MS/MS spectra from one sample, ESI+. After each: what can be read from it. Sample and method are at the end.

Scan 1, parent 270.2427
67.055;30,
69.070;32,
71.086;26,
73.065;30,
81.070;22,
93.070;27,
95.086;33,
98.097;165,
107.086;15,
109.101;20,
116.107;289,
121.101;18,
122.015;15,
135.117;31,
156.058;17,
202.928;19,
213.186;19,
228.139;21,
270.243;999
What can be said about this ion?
Likely formula C16H31NO2 ([M+H]+, ion C16H32NO2+). Estimated probability 0.70. tR 317 s.
Structure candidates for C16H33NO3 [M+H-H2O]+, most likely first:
- N,N-bis(2-hydroxypropyl)decanamide, CCCCCCCCCC(=O)N(CC(C)O)CC(C)O (0.16)
- not listed (0.84)
Peak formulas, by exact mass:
- 270.243 precursor
- 213.186 C13H25O2+ (loss of C3H7N)
- 135.117 C10H15+
- 121.101 C9H13+
- 116.107 C6H14NO+
- 109.101 C8H13+
- 107.086 C8H11+
- 98.097 C6H12N+
- 95.086 C7H11+
- 93.070 C7H9+
- 81.070 C6H9+
- 73.065 C4H9O+
- 71.086 C5H11+
- 69.070 C5H9+
- 67.055 C5H7+

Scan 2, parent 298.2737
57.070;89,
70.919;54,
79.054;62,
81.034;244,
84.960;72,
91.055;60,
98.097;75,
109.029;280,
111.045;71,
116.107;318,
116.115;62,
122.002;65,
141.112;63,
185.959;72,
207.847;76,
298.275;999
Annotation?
Tentative composition C18H36NO2+. Estimated probability 0.78. tR 367 s.
Peak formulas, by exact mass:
- 298.275 precursor
- 116.107 C6H14NO+
- 111.045 C6H7O2+
- 98.097 C6H12N+
- 91.055 C7H7+
- 81.034 C5H5O+
- 79.054 C6H7+
- 57.070 C4H9+

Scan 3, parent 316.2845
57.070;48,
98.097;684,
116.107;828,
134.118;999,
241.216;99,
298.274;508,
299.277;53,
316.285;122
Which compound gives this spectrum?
Likely N,N-bis(2-hydroxypropyl)dodecanamide, CCCCCCCCCCCC(=O)N(CC(C)O)CC(C)O or a close isomer (C18H37NO3, [M+H]+). Class: Fatty Acyls. Estimated probability 0.76. tR 365 s.
Structure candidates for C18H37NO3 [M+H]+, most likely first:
- N,N-bis(2-hydroxypropyl)dodecanamide, CCCCCCCCCCCC(=O)N(CC(C)O)CC(C)O (0.76)
- not listed (0.24)
Peak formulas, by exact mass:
- 316.285 precursor
- 298.274 C18H36NO2+ (loss of H2O)
- 241.216 C15H29O2+ (loss of C3H9NO)
- 134.118 C6H16NO2+
- 116.107 C6H14NO+
- 98.097 C6H12N+
- 57.070 C4H9+

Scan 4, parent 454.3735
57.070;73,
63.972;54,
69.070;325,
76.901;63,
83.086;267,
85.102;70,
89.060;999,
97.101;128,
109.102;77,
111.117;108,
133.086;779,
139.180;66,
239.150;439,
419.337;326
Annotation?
Likely formula C23H48O7 ([M+NH4]+, ion C23H52NO7+). Estimated probability 0.80. tR 313 s.
Peak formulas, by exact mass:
- 419.337 C23H47O6+ (loss of H2O + NH3)
- 239.150 C10H23O6+
- 133.086 C6H13O3+
- 111.117 C8H15+
- 109.102 C8H13+
- 97.101 C7H13+
- 89.060 C4H9O2+
- 85.102 C6H13+
- 83.086 C6H11+
- 69.070 C5H9+
- 57.070 C4H9+

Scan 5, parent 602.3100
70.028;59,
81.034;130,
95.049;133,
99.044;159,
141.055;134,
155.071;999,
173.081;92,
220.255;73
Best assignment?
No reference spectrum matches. No formula scored well. Fragments with one fitting formula: 155.071 C8H11O3+, 141.055 C7H9O3+, 99.044 C5H7O2+, 95.049 C6H7O+, 81.034 C5H5O+. tR 282 s.

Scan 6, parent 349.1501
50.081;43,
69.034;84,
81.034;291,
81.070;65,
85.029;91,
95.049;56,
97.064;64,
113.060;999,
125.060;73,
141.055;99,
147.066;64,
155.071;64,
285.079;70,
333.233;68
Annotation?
Tentative composition C15H25O9+. A better scan would help confirm this. Estimated probability 0.76. tR 296 s.
Peak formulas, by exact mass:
- 155.071 C8H11O3+
- 147.066 C6H11O4+
- 141.055 C7H9O3+
- 125.060 C7H9O2+
- 113.060 C6H9O2+
- 97.064 C6H9O+
- 95.049 C6H7O+
- 85.029 C4H5O2+
- 81.070 C6H9+
- 81.034 C5H5O+
- 69.034 C4H5O+

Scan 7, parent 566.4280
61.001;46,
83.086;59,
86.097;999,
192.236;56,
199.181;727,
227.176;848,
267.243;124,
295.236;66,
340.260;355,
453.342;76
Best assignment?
Tentatively Viscumamide, CCC(C)C1NC(=O)C(CC(C)C)NC(=O)C(C(C)CC)NC(=O)C(CC(C)C)NC(=O)C(CC(C)C)NC1=O or a related isomer (C30H55N5O5, [M+H]+). Class: Carboxylic acids and derivatives. Estimated probability 0.51. tR 386 s.
Structure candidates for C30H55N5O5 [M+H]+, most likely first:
- CC(C)CC1NC(=O)C(CC(C)C)NC(=O)C(CC(C)C)NC(=O)C(CC(C)C)NC(=O)C(CC(C)C)NC1=O (0.19)
- Viscumamide, CCC(C)C1NC(=O)C(CC(C)C)NC(=O)C(C(C)CC)NC(=O)C(CC(C)C)NC(=O)C(CC(C)C)NC1=O (0.13)
- Clavatustide C, CCC(C)C1NC(=O)C(CC(C)C)NC(=O)C(CC(C)C)NC(=O)C(CC(C)C)NC(=O)C(C(C)CC)NC1=O (0.07)
- Cyclo-(L-Ile-Leu-Leu-Leu-Leu), CCC(C)C1NC(=O)C(CC(C)C)NC(=O)C(CC(C)C)NC(=O)C(CC(C)C)NC(=O)C(CC(C)C)NC1=O (0.07)
- not listed (0.54)
Peak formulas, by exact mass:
- 340.260 C18H34N3O3+
- 227.176 C12H23N2O2+
- 199.181 C11H23N2O+
- 86.097 C5H12N+
- 83.086 C6H11+

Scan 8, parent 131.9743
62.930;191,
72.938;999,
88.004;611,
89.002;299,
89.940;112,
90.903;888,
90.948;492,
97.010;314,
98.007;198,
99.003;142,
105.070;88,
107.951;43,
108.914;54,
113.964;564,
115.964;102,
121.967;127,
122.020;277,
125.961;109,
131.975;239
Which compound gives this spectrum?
Likely inorganic or metal-containing ion. Estimated probability 0.80. tR 384 s.

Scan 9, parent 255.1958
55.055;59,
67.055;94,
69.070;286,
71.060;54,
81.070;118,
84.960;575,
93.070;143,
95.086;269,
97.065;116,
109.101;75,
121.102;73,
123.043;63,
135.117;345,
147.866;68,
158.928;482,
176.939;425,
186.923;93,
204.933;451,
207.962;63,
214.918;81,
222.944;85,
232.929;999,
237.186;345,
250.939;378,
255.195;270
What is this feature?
Composition C15H27O3+; not identified further. A better scan would help confirm this. Some main peaks are unassigned, so the spectrum may be mixed. tR 270 s.

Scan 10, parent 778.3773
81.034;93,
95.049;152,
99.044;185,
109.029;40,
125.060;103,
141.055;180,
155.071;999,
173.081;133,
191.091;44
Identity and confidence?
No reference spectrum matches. No formula scored well. Fragments with one fitting formula: 155.071 C8H11O3+, 141.055 C7H9O3+, 125.060 C7H9O2+, 99.044 C5H7O2+, 95.049 C6H7O+, 81.034 C5H5O+. tR 336 s.

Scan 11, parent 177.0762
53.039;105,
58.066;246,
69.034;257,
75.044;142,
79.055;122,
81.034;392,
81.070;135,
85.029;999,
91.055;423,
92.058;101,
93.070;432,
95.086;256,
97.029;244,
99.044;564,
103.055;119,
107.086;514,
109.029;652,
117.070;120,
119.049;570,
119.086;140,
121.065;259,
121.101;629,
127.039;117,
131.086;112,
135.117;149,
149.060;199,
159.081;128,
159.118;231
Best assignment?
Composition C7H13O5+; not identified further. tR 278 s.

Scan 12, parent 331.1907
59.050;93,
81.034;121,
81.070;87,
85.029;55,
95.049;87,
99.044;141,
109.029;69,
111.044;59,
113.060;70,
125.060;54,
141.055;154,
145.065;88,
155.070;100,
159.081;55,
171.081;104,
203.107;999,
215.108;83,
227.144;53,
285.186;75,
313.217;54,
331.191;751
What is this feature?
Tentatively 15-Hydroxy-7-oxodehydroabietic acid, CC(C)(O)c1ccc2c(c1)C(=O)CC1C(C)(C(=O)O)CCCC21C (C20H26O4, [M+H]+). Estimated probability 0.52. tR 277 s.
Structure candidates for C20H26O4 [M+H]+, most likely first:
- 15-Hydroxy-7-oxodehydroabietic acid, CC(C)(O)c1ccc2c(c1)C(=O)CC1C(C)(C(=O)O)CCCC21C (0.52)
- not listed (0.48)
Peak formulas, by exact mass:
- 331.191 precursor
- 285.186 C19H25O2+ (loss of CH2O2)
- 227.144 C16H19O+
- 215.108 C14H15O2+
- 203.107 C13H15O2+
- 171.081 C12H11O+
- 159.081 C11H11O+
- 155.070 C8H11O3+
- 145.065 C10H9O+
- 141.055 C7H9O3+
- 125.060 C7H9O2+
- 113.060 C6H9O2+
- 111.044 C6H7O2+
- 109.029 C6H5O2+
- 99.044 C5H7O2+
- 95.049 C6H7O+
- 85.029 C4H5O2+
- 81.070 C6H9+
- 81.034 C5H5O+
- 59.050 C3H7O+

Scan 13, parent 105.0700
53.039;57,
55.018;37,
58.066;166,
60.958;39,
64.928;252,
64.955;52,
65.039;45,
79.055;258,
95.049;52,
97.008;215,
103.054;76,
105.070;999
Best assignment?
Composition C8H9+; not identified further. tR 293 s.

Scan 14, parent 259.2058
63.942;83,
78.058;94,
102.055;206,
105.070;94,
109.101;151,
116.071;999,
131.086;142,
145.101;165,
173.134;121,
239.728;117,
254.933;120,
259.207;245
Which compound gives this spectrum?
Composition C18H27O+; not identified further. A better scan would help confirm this. Some main peaks are unassigned, so the spectrum may be mixed. tR 267 s.

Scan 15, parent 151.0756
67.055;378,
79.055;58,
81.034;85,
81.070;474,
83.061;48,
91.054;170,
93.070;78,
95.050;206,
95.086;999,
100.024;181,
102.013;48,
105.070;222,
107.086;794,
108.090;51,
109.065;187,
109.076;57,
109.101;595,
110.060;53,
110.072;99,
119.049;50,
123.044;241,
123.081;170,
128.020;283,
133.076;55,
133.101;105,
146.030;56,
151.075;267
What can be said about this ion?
Likely formula C9H10O2 ([M+H]+, ion C9H11O2+). Estimated probability 0.75. tR 285 s.
Peak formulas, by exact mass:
- 151.075 precursor
- 123.081 C8H11O+ (loss of CO)
- 123.044 C7H7O2+ (loss of C2H4)
- 119.049 C8H7O+ (loss of CH4O)
- 109.065 C7H9O+ (loss of C2H2O)
- 107.086 C8H11+ (loss of CO2)
- 105.070 C8H9+ (loss of CH2O2)
- 95.086 C7H11+ (loss of C2O2)
- 95.050 C6H7O+ (loss of C3H4O)
- 93.070 C7H9+ (loss of C2H2O2)
- 91.054 C7H7+ (loss of C2H4O2)
- 81.070 C6H9+ (loss of C3H2O2)
- 81.034 C5H5O+ (loss of C4H6O)
- 79.055 C6H7+ (loss of C3H4O2)
- 67.055 C5H7+ (loss of C4H4O2)

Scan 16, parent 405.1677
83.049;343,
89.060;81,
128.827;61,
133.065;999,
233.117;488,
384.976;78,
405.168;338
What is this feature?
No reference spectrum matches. Ranked ion formulas (unconfirmed): C18H30O8P+ (score 0.44, explains 83%); C23H26NaO5+ (score 0.17, explains 83%). Fragments with one fitting formula: 89.060 C4H9O2+, 83.049 C5H7O+. tR 414 s.

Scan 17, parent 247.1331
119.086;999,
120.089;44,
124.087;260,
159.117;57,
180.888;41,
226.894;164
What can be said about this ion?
Tentative composition C15H19O3+. Estimated probability 0.90. tR 396 s.
Peak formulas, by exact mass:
- 159.117 C12H15+ (loss of C3H4O3)
- 119.086 C9H11+

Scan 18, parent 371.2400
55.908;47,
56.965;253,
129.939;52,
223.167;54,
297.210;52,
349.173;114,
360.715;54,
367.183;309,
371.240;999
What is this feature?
Tentative composition C18H36NaO6+. This ion alone may not settle the call. tR 370 s.

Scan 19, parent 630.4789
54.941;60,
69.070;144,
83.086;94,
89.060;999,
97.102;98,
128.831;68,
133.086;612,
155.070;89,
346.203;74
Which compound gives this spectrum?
Likely formula C31H64O11 ([M+NH4]+, ion C31H68NO11+). Estimated probability 0.82. tR 321 s.
Structure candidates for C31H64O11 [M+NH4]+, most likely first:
- CCCCCCCCCCCOCCOCCOCCOCCOCCOCCOCCOCCOCCOCCO (0.46)
- CCCCCC(CCCCC)OCCOCCOCCOCCOCCOCCOCCOCCOCCOCCO (0.04)
- not listed (0.50)
Peak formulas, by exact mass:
- 155.070 C8H11O3+
- 133.086 C6H13O3+
- 97.102 C7H13+
- 89.060 C4H9O2+
- 83.086 C6H11+
- 69.070 C5H9+

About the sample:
Sample origin: Homo sapiens
Instrument: Q Exactive
Extract: 80% methanol
Time: 10:00 h
Material: saliva
Title: SEED - Saliva Dataset
